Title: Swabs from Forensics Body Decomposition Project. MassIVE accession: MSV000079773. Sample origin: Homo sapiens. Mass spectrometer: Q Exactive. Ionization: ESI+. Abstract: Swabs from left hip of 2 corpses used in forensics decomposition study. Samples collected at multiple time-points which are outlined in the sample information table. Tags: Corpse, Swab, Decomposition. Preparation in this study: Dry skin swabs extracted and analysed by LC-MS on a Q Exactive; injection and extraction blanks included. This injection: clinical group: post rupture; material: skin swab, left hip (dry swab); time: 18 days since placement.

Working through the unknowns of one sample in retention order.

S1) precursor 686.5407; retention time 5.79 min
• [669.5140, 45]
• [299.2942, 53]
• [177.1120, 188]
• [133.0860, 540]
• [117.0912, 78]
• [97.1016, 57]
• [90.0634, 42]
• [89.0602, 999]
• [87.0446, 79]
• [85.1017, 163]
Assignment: Tentatively CCCCCCCCCCCCCCCOCCOCCOCCOCCOCCOCCOCCOCCOCCOCCO or a related isomer (C35H72O11, [M+NH4]+). Class: Organooxygen compounds.
Peak assignments: m/z 85.1017 C6H13+; m/z 87.0446 C4H7O2+; m/z 89.0602 C4H9O2+; m/z 97.1016 C7H13+; m/z 117.0912 C6H13O2+; m/z 133.0860 C6H13O3+; m/z 177.1120 C8H17O4+; m/z 299.2942 C19H39O2+; m/z 669.5140 C35H73O11+ loss of NH3
Candidates for C35H72O11 [M+NH4]+, with the chance of each: CCCCCCCCCCCCCCCOCCOCCOCCOCCOCCOCCOCCOCCOCCOCCO 0.63; not listed 0.37

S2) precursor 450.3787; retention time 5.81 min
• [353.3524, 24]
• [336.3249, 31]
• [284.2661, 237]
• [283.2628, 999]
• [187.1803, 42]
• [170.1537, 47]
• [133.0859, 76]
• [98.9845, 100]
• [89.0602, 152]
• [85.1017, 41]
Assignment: Composition C24H52NO6+; not identified further. Much of the strong signal is not assigned to this ion.

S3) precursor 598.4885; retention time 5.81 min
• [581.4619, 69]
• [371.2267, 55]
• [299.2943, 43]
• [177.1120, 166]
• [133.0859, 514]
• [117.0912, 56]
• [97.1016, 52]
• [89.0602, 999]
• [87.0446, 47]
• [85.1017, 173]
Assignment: Tentatively CCCCCCCCCCCCCCCOCCOCCOCCOCCOCCOCCOCCOCCO or a related isomer (C31H64O9, [M+NH4]+). Class: Organooxygen compounds.
Peak assignments: m/z 85.1017 C6H13+; m/z 87.0446 C4H7O2+; m/z 97.1016 C7H13+; m/z 117.0912 C6H13O2+; m/z 299.2943 C19H39O2+; m/z 371.2267 C16H35O9+; m/z 581.4619 C31H65O9+ loss of NH3
Candidates for C31H64O9 [M+NH4]+, with the chance of each: CCCCCCCCCCCCCCCOCCOCCOCCOCCOCCOCCOCCOCCO 0.68; not listed 0.32

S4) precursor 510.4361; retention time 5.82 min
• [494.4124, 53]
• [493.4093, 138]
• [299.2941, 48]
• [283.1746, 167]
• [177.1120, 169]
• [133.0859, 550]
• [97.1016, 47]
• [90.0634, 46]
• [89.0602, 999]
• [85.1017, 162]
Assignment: Tentatively CCCCCCCCCCCCCCCOCCOCCOCCOCCOCCOCCO or a related isomer (C27H56O7, [M+NH4]+). Class: Organooxygen compounds.
Peak assignments: m/z 85.1017 C6H13+; m/z 97.1016 C7H13+; m/z 283.1746 C12H27O7+; m/z 493.4093 C27H57O7+ loss of NH3
Candidates for C27H56O7 [M+NH4]+, with the chance of each: CCCCCCCCCCCCCCCOCCOCCOCCOCCOCCOCCO 0.51; not listed 0.49

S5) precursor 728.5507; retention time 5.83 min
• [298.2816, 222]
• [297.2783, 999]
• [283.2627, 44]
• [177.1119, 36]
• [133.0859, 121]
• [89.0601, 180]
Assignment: Ion C37H78NO12+, likely [M+NH4]+ of C37H74O12; structure open.
Peak assignments: m/z 89.0601 C4H9O2+; m/z 133.0859 C6H13O3+; m/z 283.2627 C18H35O2+; m/z 297.2783 C19H37O2+
Candidates for C37H74O12 [M+NH4]+, with the chance of each: CCCCCCCCCCCCCCCCC(=O)OCCOCCOCCOCCOCCOCCOCCOCCOCCOCCO (in silico) 0.19; not listed 0.81

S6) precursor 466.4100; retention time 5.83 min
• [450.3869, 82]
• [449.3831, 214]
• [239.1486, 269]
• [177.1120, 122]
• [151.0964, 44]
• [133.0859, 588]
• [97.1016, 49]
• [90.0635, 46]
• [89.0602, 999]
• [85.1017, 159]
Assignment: Tentatively CCCCCCCCCCCCCCCOCCOCCOCCOCCOCCO or a related isomer (C25H52O6, [M+NH4]+). Class: Organooxygen compounds.
Peak assignments: m/z 85.1017 C6H13+; m/z 97.1016 C7H13+; m/z 151.0964 C6H15O4+; m/z 239.1486 C10H23O6+; m/z 449.3831 C25H53O6+ loss of NH3
Candidates for C25H52O6 [M+NH4]+, with the chance of each: CCCCCCCCCCCCCCCOCCOCCOCCOCCOCCO 0.54; not listed 0.46

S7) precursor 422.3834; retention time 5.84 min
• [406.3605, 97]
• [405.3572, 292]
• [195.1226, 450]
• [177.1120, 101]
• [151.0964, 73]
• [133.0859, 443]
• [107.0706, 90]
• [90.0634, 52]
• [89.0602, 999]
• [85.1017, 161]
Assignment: Tentatively 2-[2-[2-(2-pentadecoxyethoxy)ethoxy]ethoxy]ethanol, CCCCCCCCCCCCCCCOCCOCCOCCOCCO or a related isomer (C23H48O5, [M+NH4]+). Class: Organooxygen compounds.
Peak assignments: m/z 85.1017 C6H13+; m/z 107.0706 C4H11O3+; m/z 151.0964 C6H15O4+; m/z 195.1226 C8H19O5+; m/z 405.3572 C23H49O5+ loss of NH3
Candidates for C23H48O5 [M+NH4]+, with the chance of each: 2-[2-[2-(2-pentadecoxyethoxy)ethoxy]ethoxy]ethanol, CCCCCCCCCCCCCCCOCCOCCOCCOCCO 0.53; not listed 0.47

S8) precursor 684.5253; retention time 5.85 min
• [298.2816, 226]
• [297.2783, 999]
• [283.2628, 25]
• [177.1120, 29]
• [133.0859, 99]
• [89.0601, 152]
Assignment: Small ions: 89.0601 C4H9O2+. Formula candidates: C35H74NO11+ (82% of fragment height). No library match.

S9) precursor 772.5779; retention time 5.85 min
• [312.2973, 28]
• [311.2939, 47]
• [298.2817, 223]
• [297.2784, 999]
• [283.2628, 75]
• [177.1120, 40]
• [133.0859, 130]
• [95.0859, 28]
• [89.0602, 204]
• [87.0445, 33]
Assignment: Ion C39H82NO13+, likely [M+NH4]+ of C39H78O13; structure open.
Peak assignments: m/z 89.0602 C4H9O2+; m/z 133.0859 C6H13O3+; m/z 177.1120 C8H17O4+; m/z 283.2628 C18H35O2+; m/z 297.2784 C19H37O2+; m/z 311.2939 C20H39O2+
Candidates for C39H78O13 [M+NH4]+, with the chance of each: CCCCCCCCCCCCCCCCC(=O)OCCOCCOCCOCCOCCOCCOCCOCCOCCOCCOCCO (in silico) 0.19; not listed 0.81

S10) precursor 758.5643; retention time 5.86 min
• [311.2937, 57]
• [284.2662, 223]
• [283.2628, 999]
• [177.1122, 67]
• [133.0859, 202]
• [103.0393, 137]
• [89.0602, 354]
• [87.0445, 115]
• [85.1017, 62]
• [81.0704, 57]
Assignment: Tentatively CCCCCCCCCCCCCCCC(=O)OCCOCCOCCOCCOCCOCCOCCOCCOCCOCCOCCO or a related isomer (C38H76O13, [M+NH4]+).
Peak assignments: m/z 81.0704 C6H9+; m/z 85.1017 C6H13+; m/z 87.0445 C4H7O2+; m/z 89.0602 C4H9O2+; m/z 103.0393 C4H7O3+; m/z 133.0859 C6H13O3+; m/z 177.1122 C8H17O4+; m/z 283.2628 C18H35O2+; m/z 311.2937 C20H39O2+
Candidates for C38H76O13 [M+NH4]+, with the chance of each: CCCCCCCCCCCCCCCC(=O)OCCOCCOCCOCCOCCOCCOCCOCCOCCOCCOCCO 0.61; not listed 0.39

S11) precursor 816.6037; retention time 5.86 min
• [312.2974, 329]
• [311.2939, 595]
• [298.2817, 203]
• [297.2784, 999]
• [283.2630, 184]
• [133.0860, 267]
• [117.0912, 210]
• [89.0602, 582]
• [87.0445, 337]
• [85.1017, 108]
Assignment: Small ions: 133.0860 C6H13O3+, 117.0912 C6H13O2+, 89.0602 C4H9O2+, 87.0445 C4H7O2+, 85.1017 C6H13+. No confident formula. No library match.

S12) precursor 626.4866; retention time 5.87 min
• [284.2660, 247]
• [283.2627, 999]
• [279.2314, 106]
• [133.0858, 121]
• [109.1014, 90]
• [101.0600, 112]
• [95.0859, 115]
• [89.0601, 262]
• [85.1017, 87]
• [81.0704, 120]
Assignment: Tentatively CCCCCCCCCCCCCCCC(=O)OCCOCCOCCOCCOCCOCCOCCOCCO or a related isomer (C32H64O10, [M+NH4]+). This scan alone may not settle the call.
Peak assignments: m/z 81.0704 C6H9+; m/z 85.1017 C6H13+; m/z 89.0601 C4H9O2+; m/z 95.0859 C7H11+; m/z 101.0600 C5H9O2+; m/z 109.1014 C8H13+; m/z 133.0858 C6H13O3+; m/z 279.2314 C18H31O2+; m/z 283.2627 C18H35O2+
Candidates for C32H64O10 [M+NH4]+, with the chance of each: CCCCCCCCCCCCCCCC(=O)OCCOCCOCCOCCOCCOCCOCCOCCO 0.57; not listed 0.43

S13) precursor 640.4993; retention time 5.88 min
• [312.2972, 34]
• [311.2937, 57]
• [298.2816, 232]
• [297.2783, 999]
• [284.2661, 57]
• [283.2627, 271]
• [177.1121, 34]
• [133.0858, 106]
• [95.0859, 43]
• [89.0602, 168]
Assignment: Ion C33H70NO10+, likely [M+NH4]+ of C33H66O10; structure open. Class: Fatty Acyls.
Peak assignments: m/z 89.0602 C4H9O2+; m/z 95.0859 C7H11+; m/z 133.0858 C6H13O3+; m/z 283.2627 C18H35O2+; m/z 297.2783 C19H37O2+; m/z 311.2937 C20H39O2+
Candidates for C33H66O10 [M+NH4]+, with the chance of each: CCCCCCCCCCCCCCCCC(=O)OCCOCCOCCOCCOCCOCCOCCOCCO (in silico) 0.20; not listed 0.80

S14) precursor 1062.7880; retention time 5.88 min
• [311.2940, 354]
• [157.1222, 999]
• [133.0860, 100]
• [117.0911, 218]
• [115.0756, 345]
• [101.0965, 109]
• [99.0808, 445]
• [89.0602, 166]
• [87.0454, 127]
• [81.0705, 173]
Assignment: Small ions: 133.0860 C6H13O3+, 117.0911 C6H13O2+, 115.0756 C6H11O2+, 101.0965 C6H13O+, 99.0808 C6H11O+, 89.0602 C4H9O2+, 81.0705 C6H9+. No confident formula. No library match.

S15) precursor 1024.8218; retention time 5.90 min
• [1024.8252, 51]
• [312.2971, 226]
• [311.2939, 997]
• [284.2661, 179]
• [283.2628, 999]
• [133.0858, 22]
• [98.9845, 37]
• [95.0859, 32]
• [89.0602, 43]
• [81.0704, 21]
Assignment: Best ion formula, uncertain: C56H114NO14+.
Peak assignments: m/z 283.2628 C18H35O2+; m/z 311.2939 C20H39O2+; m/z 1024.8252 precursor
Candidates for C56H110O14 [M+NH4]+, with the chance of each: CCCCCCCCCCCCCCCCCC(=O)OCCOCCOCCOCCOCCOCCOCCOCCOCCOCCOCCOC(=O)CCCCCCCCCCCCCCC 0.39; not listed 0.61

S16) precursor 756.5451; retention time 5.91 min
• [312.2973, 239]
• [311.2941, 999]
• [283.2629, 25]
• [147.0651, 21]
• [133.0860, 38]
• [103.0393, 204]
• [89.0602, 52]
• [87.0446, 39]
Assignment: Likely CCCCCCCCCCCCCCCCCC(=O)OCCOCCOCCOCCOCCOCCOCCOCCOCCOCC(=O)O or a close isomer (C38H74O13, [M+NH4]+). Class: Carboxylic acids and derivatives.
Peak assignments: m/z 89.0602 C4H9O2+; m/z 103.0393 C4H7O3+; m/z 311.2941 C20H39O2+
Candidates for C38H74O13 [M+NH4]+, with the chance of each: CCCCCCCCCCCCCCCCCC(=O)OCCOCCOCCOCCOCCOCCOCCOCCOCCOCC(=O)O 0.74; not listed 0.26

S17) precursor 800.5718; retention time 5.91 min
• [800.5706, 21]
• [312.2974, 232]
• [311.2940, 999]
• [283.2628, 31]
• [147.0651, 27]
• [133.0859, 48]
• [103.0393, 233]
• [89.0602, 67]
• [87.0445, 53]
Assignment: Likely CCCCCCCCCCCCCCCCCC(=O)OCCOCCOCCOCCOCCOCCOCCOCCOCCOCCOCC(=O)O or a close isomer (C40H78O14, [M+NH4]+). Class: Carboxylic acids and derivatives.
Peak assignments: m/z 87.0445 C4H7O2+; m/z 89.0602 C4H9O2+; m/z 103.0393 C4H7O3+; m/z 133.0859 C6H13O3+; m/z 311.2940 C20H39O2+; m/z 800.5706 precursor
Candidates for C40H78O14 [M+NH4]+, with the chance of each: CCCCCCCCCCCCCCCCCC(=O)OCCOCCOCCOCCOCCOCCOCCOCCOCCOCCOCC(=O)O 0.74; not listed 0.26

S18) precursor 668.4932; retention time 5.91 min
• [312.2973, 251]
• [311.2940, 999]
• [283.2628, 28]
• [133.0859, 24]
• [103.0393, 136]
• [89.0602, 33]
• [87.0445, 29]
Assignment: Likely CCCCCCCCCCCCCCCCCC(=O)OCCOCCOCCOCCOCCOCCOCCOCC(=O)O or a close isomer (C34H66O11, [M+NH4]+). Class: Carboxylic acids and derivatives.
Peak assignments: m/z 103.0393 C4H7O3+; m/z 311.2940 C20H39O2+
Candidates for C34H66O11 [M+NH4]+, with the chance of each: CCCCCCCCCCCCCCCCCC(=O)OCCOCCOCCOCCOCCOCCOCCOCC(=O)O 0.72; not listed 0.28

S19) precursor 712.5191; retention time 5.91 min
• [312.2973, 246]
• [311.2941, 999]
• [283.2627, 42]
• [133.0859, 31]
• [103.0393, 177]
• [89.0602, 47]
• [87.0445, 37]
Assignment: Likely CCCCCCCCCCCCCCCCCC(=O)OCCOCCOCCOCCOCCOCCOCCOCCOCC(=O)O or a close isomer (C36H70O12, [M+NH4]+). Class: Carboxylic acids and derivatives.
Peak assignments: m/z 89.0602 C4H9O2+; m/z 103.0393 C4H7O3+; m/z 283.2627 C18H35O2+; m/z 311.2941 C20H39O2+
Candidates for C36H70O12 [M+NH4]+, with the chance of each: CCCCCCCCCCCCCCCCCC(=O)OCCOCCOCCOCCOCCOCCOCCOCCOCC(=O)O 0.73; not listed 0.27

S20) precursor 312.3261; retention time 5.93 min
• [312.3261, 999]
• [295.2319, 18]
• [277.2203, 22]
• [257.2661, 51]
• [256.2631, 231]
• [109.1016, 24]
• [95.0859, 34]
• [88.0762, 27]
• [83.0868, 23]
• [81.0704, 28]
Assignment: Ion C20H42NO+, likely [M+H]+ of C20H41NO; structure open. Class: Fatty Acyls. This scan alone may not settle the call.
Peak assignments: m/z 81.0704 C6H9+; m/z 88.0762 C4H10NO+; m/z 95.0859 C7H11+; m/z 109.1016 C8H13+; m/z 256.2631 C16H34NO+ loss of C4H8; m/z 312.3261 precursor
Candidates for C20H41NO [M+H]+, with the chance of each: N-butylhexadecanamide, CCCCCCCCCCCCCCCC(=O)NCCCC 0.15; Palmitamide, N-isobutyl-, CCCCCCCCCCCCCCCC(=O)NCC(C)C 0.08; not listed 0.77

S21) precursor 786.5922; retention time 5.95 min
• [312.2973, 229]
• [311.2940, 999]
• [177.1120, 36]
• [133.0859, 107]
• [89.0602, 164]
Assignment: Tentatively CCCCCCCCCCCCCCCCCC(=O)OCCOCCOCCOCCOCCOCCOCCOCCOCCOCCOCCO or a related isomer (C40H80O13, [M+NH4]+). Class: Fatty Acyls.
Peak assignments: m/z 89.0602 C4H9O2+; m/z 133.0859 C6H13O3+; m/z 311.2940 C20H39O2+
Candidates for C40H80O13 [M+NH4]+, with the chance of each: CCCCCCCCCCCCCCCCCC(=O)OCCOCCOCCOCCOCCOCCOCCOCCOCCOCCOCCO 0.68; not listed 0.32

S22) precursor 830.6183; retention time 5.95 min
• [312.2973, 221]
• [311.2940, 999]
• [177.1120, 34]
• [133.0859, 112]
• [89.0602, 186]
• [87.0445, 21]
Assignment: Likely CCCCCCCCCCCCCCCCCC(=O)OCCOCCOCCOCCOCCOCCOCCOCCOCCOCCOCCOCCO or a close isomer (C42H84O14, [M+NH4]+). Class: Fatty Acyls.
Peak assignments: m/z 89.0602 C4H9O2+; m/z 133.0859 C6H13O3+; m/z 311.2940 C20H39O2+
Candidates for C42H84O14 [M+NH4]+, with the chance of each: CCCCCCCCCCCCCCCCCC(=O)OCCOCCOCCOCCOCCOCCOCCOCCOCCOCCOCCOCCO 0.73; not listed 0.27

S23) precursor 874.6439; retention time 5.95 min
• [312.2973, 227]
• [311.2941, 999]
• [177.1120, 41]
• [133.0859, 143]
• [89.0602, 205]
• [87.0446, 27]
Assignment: Ion C44H92NO15+, likely [M+NH4]+ of C44H88O15; structure open.
Peak assignments: m/z 89.0602 C4H9O2+; m/z 133.0859 C6H13O3+; m/z 177.1120 C8H17O4+; m/z 311.2941 C20H39O2+
Candidates for C44H88O15 [M+NH4]+, with the chance of each: CCCCCCCCCCCCCCCCCC(=O)OCCOCCOCCOCCOCCOCCOCCOCCOCCOCCOCCOCCOCCO (in silico) 0.22; not listed 0.78

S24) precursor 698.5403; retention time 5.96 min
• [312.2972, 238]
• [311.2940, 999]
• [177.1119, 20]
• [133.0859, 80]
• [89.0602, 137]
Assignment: Likely CCCCCCCCCCCCCCCCCC(=O)OCCOCCOCCOCCOCCOCCOCCOCCOCCO or a close isomer (C36H72O11, [M+NH4]+). Class: Fatty Acyls.
Peak assignments: m/z 89.0602 C4H9O2+; m/z 133.0859 C6H13O3+; m/z 311.2940 C20H39O2+
Candidates for C36H72O11 [M+NH4]+, with the chance of each: CCCCCCCCCCCCCCCCCC(=O)OCCOCCOCCOCCOCCOCCOCCOCCOCCO 0.74; not listed 0.26

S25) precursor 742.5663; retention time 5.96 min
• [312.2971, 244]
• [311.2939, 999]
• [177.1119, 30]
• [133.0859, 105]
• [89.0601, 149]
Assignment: Tentatively CCCCCCCCCCCCCCCCCC(=O)OCCOCCOCCOCCOCCOCCOCCOCCOCCOCCO or a related isomer (C38H76O12, [M+NH4]+). Class: Fatty Acyls.
Peak assignments: m/z 89.0601 C4H9O2+; m/z 133.0859 C6H13O3+; m/z 311.2939 C20H39O2+
Candidates for C38H76O12 [M+NH4]+, with the chance of each: CCCCCCCCCCCCCCCCCC(=O)OCCOCCOCCOCCOCCOCCOCCOCCOCCOCCO 0.69; not listed 0.31

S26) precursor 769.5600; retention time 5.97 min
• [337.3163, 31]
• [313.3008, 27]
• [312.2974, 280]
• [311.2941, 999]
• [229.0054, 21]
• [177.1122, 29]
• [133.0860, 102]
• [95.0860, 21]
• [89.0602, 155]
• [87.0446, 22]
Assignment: Small ions: 133.0860 C6H13O3+, 89.0602 C4H9O2+. No confident formula. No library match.

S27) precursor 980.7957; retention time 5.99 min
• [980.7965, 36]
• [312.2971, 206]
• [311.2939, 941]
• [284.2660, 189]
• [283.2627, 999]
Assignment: Tentatively CCCCCCCCCCCCCCCCCC(=O)OCCOCCOCCOCCOCCOCCOCCOCCOCCOCCOC(=O)CCCCCCCCCCCCCCC or a related isomer (C54H106O13, [M+NH4]+). Class: Glycerolipids.
Peak assignments: m/z 283.2627 C18H35O2+; m/z 311.2939 C20H39O2+; m/z 980.7965 precursor
Candidates for C54H106O13 [M+NH4]+, with the chance of each: CCCCCCCCCCCCCCCCCC(=O)OCCOCCOCCOCCOCCOCCOCCOCCOCCOCCOC(=O)CCCCCCCCCCCCCCC 0.60; not listed 0.40

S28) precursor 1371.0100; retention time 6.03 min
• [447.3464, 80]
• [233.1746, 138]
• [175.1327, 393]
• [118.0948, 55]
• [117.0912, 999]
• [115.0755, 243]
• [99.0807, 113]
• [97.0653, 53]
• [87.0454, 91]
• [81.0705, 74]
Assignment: [M+NH4]+ of C69H140O24, probably CC(O)COC(C)COC(C)COC(C)COC(C)COC(C)COC(C)COC(C)COC(C)COC(C)COC(C)COC(C)COC(C)COC(C)COC(C)COC(C)COC(C)COC(C)COC(C)COC(C)COC(C)COC(C)COC(C)CO.
Peak assignments: m/z 81.0705 C6H9+; m/z 97.0653 C6H9O+; m/z 99.0807 C6H11O+; m/z 115.0755 C6H11O2+; m/z 117.0912 C6H13O2+; m/z 175.1327 C9H19O3+; m/z 233.1746 C12H25O4+; m/z 447.3464 C28H47O4+
Candidates for C69H140O24 [M+NH4]+, with the chance of each: CC(O)COC(C)COC(C)COC(C)COC(C)COC(C)COC(C)COC(C)COC(C)COC(C)COC(C)COC(C)COC(C)COC(C)COC(C)COC(C)COC(C)COC(C)COC(C)COC(C)COC(C)COC(C)COC(C)CO 0.71; not listed 0.29

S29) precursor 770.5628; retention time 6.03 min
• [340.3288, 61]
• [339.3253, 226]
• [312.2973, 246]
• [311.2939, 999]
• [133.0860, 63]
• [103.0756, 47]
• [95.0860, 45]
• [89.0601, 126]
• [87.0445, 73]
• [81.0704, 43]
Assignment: Tentatively CCCCCCCCCCCCCCCCCC(=O)OCCOCCOCCOCCOCCOCCOCCOCCOCCOCCC(=O)O or a related isomer (C39H76O13, [M+NH4]+).
Peak assignments: m/z 81.0704 C6H9+; m/z 87.0445 C4H7O2+; m/z 89.0601 C4H9O2+; m/z 95.0860 C7H11+; m/z 103.0756 C5H11O2+; m/z 133.0860 C6H13O3+; m/z 311.2939 C20H39O2+; m/z 339.3253 C22H43O2+
Candidates for C39H76O13 [M+NH4]+, with the chance of each: CCCCCCCCCCCCCCCCCC(=O)OCCOCCOCCOCCOCCOCCOCCOCCOCCOCCC(=O)O 0.54; not listed 0.46

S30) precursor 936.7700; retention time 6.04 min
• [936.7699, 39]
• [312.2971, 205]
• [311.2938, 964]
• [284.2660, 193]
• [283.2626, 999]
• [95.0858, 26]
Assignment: Likely CCCCCCCCCCCCCCCCCC(=O)OCCOCCOCCOCCOCCOCCOCCOCCOCCOC(=O)CCCCCCCCCCCCCCC or a close isomer (C52H102O12, [M+NH4]+). Class: Glycerolipids.
Peak assignments: m/z 283.2626 C18H35O2+; m/z 311.2938 C20H39O2+; m/z 936.7699 precursor
Candidates for C52H102O12 [M+NH4]+, with the chance of each: CCCCCCCCCCCCCCCCCC(=O)OCCOCCOCCOCCOCCOCCOCCOCCOCCOC(=O)CCCCCCCCCCCCCCC 0.75; not listed 0.25

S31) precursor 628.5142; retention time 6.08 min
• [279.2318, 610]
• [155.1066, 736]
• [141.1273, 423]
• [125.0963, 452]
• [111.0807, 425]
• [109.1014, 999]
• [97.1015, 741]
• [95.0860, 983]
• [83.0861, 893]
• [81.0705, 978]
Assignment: Small ions: 125.0963 C8H13O+, 111.0807 C7H11O+, 109.1014 C8H13+, 97.1015 C7H13+, 95.0860 C7H11+, 83.0861 C6H11+, 81.0705 C6H9+. No confident formula. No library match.

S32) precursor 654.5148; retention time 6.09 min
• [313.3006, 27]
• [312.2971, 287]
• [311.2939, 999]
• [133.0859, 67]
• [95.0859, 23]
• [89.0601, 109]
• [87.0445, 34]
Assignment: Likely CCCCCCCCCCCCCCCCCC(=O)OCCOCCOCCOCCOCCOCCOCCOCCO or a close isomer (C34H68O10, [M+NH4]+). Class: Fatty Acyls.
Peak assignments: m/z 311.2939 C20H39O2+
Candidates for C34H68O10 [M+NH4]+, with the chance of each: CCCCCCCCCCCCCCCCCC(=O)OCCOCCOCCOCCOCCOCCOCCOCCO 0.74; not listed 0.26

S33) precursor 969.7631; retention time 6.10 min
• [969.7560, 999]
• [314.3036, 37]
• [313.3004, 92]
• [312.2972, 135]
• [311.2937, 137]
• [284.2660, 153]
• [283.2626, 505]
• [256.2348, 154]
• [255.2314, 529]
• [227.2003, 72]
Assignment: No confident formula. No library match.

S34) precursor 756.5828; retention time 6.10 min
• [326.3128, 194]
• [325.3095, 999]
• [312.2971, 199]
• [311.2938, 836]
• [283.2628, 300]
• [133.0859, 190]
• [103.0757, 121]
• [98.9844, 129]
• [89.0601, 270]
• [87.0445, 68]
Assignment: Small ions: 133.0859 C6H13O3+, 103.0757 C5H11O2+, 89.0601 C4H9O2+, 87.0445 C4H7O2+. Formula candidates: C39H82NO12+ (67% of fragment height). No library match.
